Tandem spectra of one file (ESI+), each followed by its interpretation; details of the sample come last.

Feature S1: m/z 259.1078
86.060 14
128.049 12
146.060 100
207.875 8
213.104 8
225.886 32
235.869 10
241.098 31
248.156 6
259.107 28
[M+H]+ of C14H14N2O3; best candidate, uncertain: 4-(quinoline-2-carbonylamino)butanoic acid, O=C(O)CCCNC(=O)c1ccc2ccccc2n1. Retention time: 138 s.
Ranked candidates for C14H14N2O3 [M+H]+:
4-(quinoline-2-carbonylamino)butanoic acid, O=C(O)CCCNC(=O)c1ccc2ccccc2n1: 0.68
4-(isoquinoline-1-carbonylamino)butanoic acid, O=C(O)CCCNC(=O)c1nccc2ccccc12: 0.04
something else: 0.28
Fragment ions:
86.060: C4H8NO+ (C10H7NO2 lost)
128.049: C9H6N+ (C5H9NO3 lost)
146.060: C9H8NO+ (C5H7NO2 lost)
241.098: C14H13N2O2+ (H2O lost)
259.107: precursor

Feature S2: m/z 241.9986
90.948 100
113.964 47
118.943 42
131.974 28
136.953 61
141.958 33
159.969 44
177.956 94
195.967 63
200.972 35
Likely inorganic or metal-containing ion. Retention time: 251 s.

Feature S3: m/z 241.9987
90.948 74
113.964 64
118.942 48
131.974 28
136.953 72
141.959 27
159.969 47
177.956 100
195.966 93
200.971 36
Likely inorganic or metal-containing ion. Retention time: 275 s.

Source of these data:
Mass spectrometer: Q Exactive
Run type: blank
Project: BAAT knockout mouse metabolome
